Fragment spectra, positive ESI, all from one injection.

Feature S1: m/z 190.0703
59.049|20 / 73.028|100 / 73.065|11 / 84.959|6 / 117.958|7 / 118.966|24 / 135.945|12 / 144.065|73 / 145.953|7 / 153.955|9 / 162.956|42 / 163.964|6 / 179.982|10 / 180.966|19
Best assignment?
Mass differences fit CH2O2 to 144.065. Fragment formulas: 144.065 C6H10NO3+, 73.028 C3H5O2+, 59.049 C3H7O+. Ion C7H12NO5+, likely [M+H]+ of C7H11NO5; structure open. Estimated probability 0.87. Eluted at 4.0 min.

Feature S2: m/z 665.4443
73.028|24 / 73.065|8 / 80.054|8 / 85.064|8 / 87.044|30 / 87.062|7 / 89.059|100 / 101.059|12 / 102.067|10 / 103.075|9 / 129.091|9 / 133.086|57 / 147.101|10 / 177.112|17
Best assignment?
Small ions: 147.101 C7H15O3+, 133.086 C6H13O3+, 129.091 C7H13O2+, 103.075 C5H11O2+, 101.059 C5H9O2+, 89.059 C4H9O2+, 87.044 C4H7O2+, 73.028 C3H5O2+. Tentative formulas, best first: C34H65O12+ (79% of fragment height). Eluted at 3.9 min.

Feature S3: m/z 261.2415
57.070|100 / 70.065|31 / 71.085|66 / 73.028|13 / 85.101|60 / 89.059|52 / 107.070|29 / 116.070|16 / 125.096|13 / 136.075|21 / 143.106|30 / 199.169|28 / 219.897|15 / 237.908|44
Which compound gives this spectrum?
Small ions: 107.070 C4H11O3+, 89.059 C4H9O2+, 85.101 C6H13+, 71.085 C5H11+, 57.070 C4H9+. Eluted at 3.9 min.

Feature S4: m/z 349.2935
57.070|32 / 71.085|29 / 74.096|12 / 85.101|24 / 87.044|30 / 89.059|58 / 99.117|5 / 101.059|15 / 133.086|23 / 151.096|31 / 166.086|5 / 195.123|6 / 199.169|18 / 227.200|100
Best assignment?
Tentative composition C19H41O5+. Class: Organooxygen compounds. Estimated probability 0.84. Eluted at 3.9 min.

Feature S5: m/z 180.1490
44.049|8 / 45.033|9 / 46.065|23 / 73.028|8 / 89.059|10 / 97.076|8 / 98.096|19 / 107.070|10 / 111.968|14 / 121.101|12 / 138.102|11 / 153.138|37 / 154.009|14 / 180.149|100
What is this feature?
Mass differences fit HCN to 153.138, C3H6 to 138.102. Peaks explained: 153.138 C9H17N2+, 98.096 C6H12N+, 46.065 C2H8N+. Tentative composition C10H18N3+. Estimated probability 0.54. Eluted at 4.0 min.

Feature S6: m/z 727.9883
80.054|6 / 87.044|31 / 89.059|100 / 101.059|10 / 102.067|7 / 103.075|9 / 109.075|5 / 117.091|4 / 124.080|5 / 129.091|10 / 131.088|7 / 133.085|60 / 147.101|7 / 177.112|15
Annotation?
Small ions: 147.101 C7H15O3+, 133.085 C6H13O3+, 129.091 C7H13O2+, 103.075 C5H11O2+, 101.059 C5H9O2+, 89.059 C4H9O2+, 87.044 C4H7O2+. Eluted at 3.8 min.

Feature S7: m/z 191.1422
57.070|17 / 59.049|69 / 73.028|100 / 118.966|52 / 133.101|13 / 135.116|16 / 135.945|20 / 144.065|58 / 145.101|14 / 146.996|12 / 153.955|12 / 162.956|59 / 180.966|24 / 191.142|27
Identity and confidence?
Mass differences fit C2H6O to 145.101. Assigned ions: 145.101 C11H13+, 135.116 C10H15+, 133.101 C10H13+, 59.049 C3H7O+, 57.070 C4H9+. Tentative composition C13H19O+. Some main peaks are unassigned, so the spectrum may be mixed. Eluted at 3.9 min.

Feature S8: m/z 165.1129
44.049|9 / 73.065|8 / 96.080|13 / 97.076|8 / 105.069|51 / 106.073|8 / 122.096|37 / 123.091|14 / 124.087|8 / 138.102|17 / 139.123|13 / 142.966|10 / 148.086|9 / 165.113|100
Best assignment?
Mass differences fit NH3 to 148.086, HCN to 138.102. Main product ions: 138.102 C7H12N3+, 123.091 C7H11N2+, 96.080 C6H10N+, 44.049 C2H6N+. Ion C8H13N4+, likely [M+H]+ of C8H12N4; structure open. Eluted at 4.0 min.

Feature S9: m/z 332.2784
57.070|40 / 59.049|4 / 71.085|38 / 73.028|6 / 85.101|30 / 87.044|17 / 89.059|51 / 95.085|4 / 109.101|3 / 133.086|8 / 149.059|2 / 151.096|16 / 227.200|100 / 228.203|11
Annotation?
Fragments: 227.200 C14H27O2+, 85.101 C6H13+, 71.085 C5H11+, 57.070 C4H9+. Tentative composition C18H38NO4+. Estimated probability 0.55. Eluted at 3.8 min.

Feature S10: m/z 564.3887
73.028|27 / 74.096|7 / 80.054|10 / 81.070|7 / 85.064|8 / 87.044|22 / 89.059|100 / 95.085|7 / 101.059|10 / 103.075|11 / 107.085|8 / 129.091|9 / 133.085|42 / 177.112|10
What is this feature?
Small ions: 133.085 C6H13O3+, 129.091 C7H13O2+, 107.085 C8H11+, 103.075 C5H11O2+, 101.059 C5H9O2+, 89.059 C4H9O2+, 87.044 C4H7O2+, 73.028 C3H5O2+. Tentative formulas, best first: C32H54NO7+ (92% of fragment height). Eluted at 4.0 min.

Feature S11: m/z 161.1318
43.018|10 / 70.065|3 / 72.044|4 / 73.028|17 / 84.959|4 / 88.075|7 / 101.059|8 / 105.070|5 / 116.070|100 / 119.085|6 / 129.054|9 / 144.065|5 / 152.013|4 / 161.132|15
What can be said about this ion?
Tentative composition C12H17+. This spectrum alone may not be enough to confirm it. Some main peaks are unassigned, so the spectrum may be mixed. Eluted at 3.8 min.

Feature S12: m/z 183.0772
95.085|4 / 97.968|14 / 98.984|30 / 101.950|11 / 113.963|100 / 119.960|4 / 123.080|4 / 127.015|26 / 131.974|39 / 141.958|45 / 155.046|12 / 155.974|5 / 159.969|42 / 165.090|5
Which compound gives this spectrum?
Mass differences fit C2H4 to 155.046, C4H8 to 127.015. Peaks explained: 127.015 C2H8O4P+, 98.984 H4O4P+. Tentative composition C6H16O4P+. Some main peaks are unassigned, so the spectrum may be mixed. Eluted at 3.9 min.

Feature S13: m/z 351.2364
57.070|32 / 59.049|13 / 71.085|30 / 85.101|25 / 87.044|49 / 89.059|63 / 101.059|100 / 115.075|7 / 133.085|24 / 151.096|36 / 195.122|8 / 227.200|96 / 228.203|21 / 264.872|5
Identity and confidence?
Assigned ions: 227.200 C14H27O2+, 101.059 C5H9O2+, 89.059 C4H9O2+. Ion C17H35O7+, likely [M+H]+ of C17H34O7; structure open. Estimated probability 0.88. Eluted at 3.8 min.

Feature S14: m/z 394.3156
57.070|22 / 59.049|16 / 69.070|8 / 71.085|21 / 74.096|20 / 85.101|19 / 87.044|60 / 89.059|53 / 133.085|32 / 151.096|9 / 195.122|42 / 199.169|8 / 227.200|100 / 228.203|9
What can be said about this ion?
Fragments: 195.122 C8H19O5+, 133.085 C6H13O3+, 89.059 C4H9O2+, 87.044 C4H7O2+, 71.085 C5H11+, 57.070 C4H9+. Ion C20H44NO6+, likely [M+NH4]+ of C20H40O6; structure open. Estimated probability 0.84. Eluted at 3.7 min.
Possible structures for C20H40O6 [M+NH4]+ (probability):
- 27% 2-[2-[2-(2-hydroxyethoxy)ethoxy]ethoxy]ethyl dodecanoate, CCCCCCCCCCCC(=O)OCCOCCOCCOCCO
- 73% not listed

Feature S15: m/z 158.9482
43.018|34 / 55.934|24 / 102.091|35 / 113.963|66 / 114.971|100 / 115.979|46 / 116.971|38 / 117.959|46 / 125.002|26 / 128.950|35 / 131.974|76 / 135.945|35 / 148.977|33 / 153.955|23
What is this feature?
Reads as iron adduct ion (FeC2H3N2O3+). Estimated probability 0.97. Eluted at 4.0 min.

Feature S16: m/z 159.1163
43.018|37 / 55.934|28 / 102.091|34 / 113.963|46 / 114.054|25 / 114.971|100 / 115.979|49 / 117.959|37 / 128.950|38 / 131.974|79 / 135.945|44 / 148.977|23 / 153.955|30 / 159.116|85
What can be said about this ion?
Tentative composition C12H15+. This ion alone may not settle the call. Some main peaks are unassigned, so the spectrum may be mixed. Eluted at 3.9 min.

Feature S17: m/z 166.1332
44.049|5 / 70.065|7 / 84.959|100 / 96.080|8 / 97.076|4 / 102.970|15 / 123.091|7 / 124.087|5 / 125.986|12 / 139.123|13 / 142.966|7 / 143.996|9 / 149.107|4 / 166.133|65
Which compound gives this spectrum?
Mass differences fit HCN to 139.123. Fragment formulas: 139.123 C8H15N2+, 123.091 C7H11N2+, 96.080 C6H10N+, 70.065 C4H8N+. Ion C9H16N3+, likely [M+H]+ of C9H15N3; structure open. Some main peaks are unassigned, so the spectrum may be mixed. Eluted at 4.0 min.

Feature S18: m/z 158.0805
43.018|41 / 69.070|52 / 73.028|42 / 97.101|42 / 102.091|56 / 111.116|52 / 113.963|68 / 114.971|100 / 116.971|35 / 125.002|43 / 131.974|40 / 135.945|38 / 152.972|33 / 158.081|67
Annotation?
Tentative composition C7H12NO3+. This spectrum alone may not be enough to confirm it. Eluted at 3.9 min.

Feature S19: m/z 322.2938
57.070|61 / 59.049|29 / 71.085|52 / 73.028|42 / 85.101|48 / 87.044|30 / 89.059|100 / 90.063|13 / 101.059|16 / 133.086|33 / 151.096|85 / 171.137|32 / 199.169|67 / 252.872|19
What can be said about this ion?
Peaks explained: 171.137 C10H19O2+, 151.096 C6H15O4+, 85.101 C6H13+, 73.028 C3H5O2+, 71.085 C5H11+, 57.070 C4H9+. [M+NH4]+ of C17H36O4; a weak lead is 2-[2-(2-undecoxyethoxy)ethoxy]ethanol, CCCCCCCCCCCOCCOCCOCCO or something close to it. Class: Organooxygen compounds. Estimated probability 0.50. Eluted at 3.9 min.

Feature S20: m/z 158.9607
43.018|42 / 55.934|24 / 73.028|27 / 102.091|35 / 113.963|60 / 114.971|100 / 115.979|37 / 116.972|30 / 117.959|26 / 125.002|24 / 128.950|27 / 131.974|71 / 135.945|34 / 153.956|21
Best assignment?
Reads as iron adduct ion (FeC3H5NO3+). Estimated probability 0.96. Eluted at 3.8 min.

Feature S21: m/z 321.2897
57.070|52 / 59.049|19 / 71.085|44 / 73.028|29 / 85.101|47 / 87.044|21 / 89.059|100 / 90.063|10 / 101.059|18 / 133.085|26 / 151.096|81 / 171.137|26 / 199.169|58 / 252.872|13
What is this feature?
Small ions: 101.059 C5H9O2+, 89.059 C4H9O2+, 87.044 C4H7O2+, 85.101 C6H13+, 73.028 C3H5O2+, 71.085 C5H11+, 59.049 C3H7O+, 57.070 C4H9+. Eluted at 3.9 min.

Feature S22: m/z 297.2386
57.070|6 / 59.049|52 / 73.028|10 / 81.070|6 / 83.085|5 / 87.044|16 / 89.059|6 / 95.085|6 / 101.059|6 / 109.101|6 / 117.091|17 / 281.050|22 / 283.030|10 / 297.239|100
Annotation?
Small ions: 117.091 C6H13O2+, 95.085 C7H11+, 89.059 C4H9O2+, 87.044 C4H7O2+, 81.070 C6H9+, 73.028 C3H5O2+, 59.049 C3H7O+, 57.070 C4H9+. Eluted at 3.9 min.

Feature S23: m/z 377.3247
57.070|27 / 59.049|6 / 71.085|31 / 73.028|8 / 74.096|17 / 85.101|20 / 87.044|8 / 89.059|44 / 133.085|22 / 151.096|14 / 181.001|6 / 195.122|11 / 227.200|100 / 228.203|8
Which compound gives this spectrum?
Peaks explained: 85.101 C6H13+, 71.085 C5H11+, 57.070 C4H9+. Composition C21H45O5+; not identified further. Class: Organooxygen compounds. Estimated probability 0.99. Eluted at 3.8 min.

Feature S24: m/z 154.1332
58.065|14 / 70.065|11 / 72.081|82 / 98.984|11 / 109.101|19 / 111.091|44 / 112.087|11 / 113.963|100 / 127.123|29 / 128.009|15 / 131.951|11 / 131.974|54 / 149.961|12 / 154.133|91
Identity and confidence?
Mass differences fit HCN to 127.123, C3H6 to 112.087. Main product ions: 127.123 C7H15N2+, 112.087 C5H10N3+, 111.091 C6H11N2+, 72.081 C4H10N+, 70.065 C4H8N+, 58.065 C3H8N+. Ion C8H16N3+, likely [M+H]+ of C8H15N3; structure open. Eluted at 4.0 min.

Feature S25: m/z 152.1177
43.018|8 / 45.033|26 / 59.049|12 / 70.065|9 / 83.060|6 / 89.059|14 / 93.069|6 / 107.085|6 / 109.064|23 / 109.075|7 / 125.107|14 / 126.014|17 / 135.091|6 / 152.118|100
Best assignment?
Mass differences fit NH3 to 135.091, HCN to 125.107. Fragment formulas: 125.107 C7H13N2+, 109.075 C6H9N2+, 70.065 C4H8N+. Tentative composition C8H14N3+. Eluted at 4.0 min.

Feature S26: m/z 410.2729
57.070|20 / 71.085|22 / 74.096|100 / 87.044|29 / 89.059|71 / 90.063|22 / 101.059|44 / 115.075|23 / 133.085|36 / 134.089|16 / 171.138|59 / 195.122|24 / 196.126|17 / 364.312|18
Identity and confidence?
Tentative composition C19H40NO8+. This spectrum alone may not be enough to confirm it. Estimated probability 0.59. Eluted at 4.0 min.

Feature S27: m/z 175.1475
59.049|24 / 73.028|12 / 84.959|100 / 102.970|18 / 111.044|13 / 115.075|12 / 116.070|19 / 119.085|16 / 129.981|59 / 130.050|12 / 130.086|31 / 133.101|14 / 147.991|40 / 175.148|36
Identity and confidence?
Mass differences fit C3H6 to 133.101, C4H8 to 119.085. Tentative composition C13H19+. This spectrum alone may not be enough to confirm it. Some main peaks are unassigned, so the spectrum may be mixed. Eluted at 3.8 min.

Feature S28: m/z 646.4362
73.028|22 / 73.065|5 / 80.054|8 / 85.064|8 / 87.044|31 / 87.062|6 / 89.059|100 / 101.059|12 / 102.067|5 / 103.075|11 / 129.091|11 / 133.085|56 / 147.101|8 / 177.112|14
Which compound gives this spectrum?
Small ions: 133.085 C6H13O3+, 129.091 C7H13O2+, 103.075 C5H11O2+, 101.059 C5H9O2+, 89.059 C4H9O2+, 87.044 C4H7O2+, 85.064 C5H9O+, 73.028 C3H5O2+. Eluted at 4.0 min.

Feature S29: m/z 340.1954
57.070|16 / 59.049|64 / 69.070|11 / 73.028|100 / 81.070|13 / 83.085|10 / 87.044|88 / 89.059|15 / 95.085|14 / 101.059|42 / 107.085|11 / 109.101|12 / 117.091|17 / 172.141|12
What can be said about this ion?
Assigned ions: 117.091 C6H13O2+, 101.059 C5H9O2+, 87.044 C4H7O2+, 73.028 C3H5O2+, 59.049 C3H7O+, 57.070 C4H9+. Ion C14H30NO8+, likely [M+NH4]+ of C14H26O8; structure open. Estimated probability 0.85. Eluted at 3.7 min.

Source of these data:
Species: Archangium primigenium
Instrument: Orbitrap Fusion
This injection: method: Orbitrap Fusion
Study: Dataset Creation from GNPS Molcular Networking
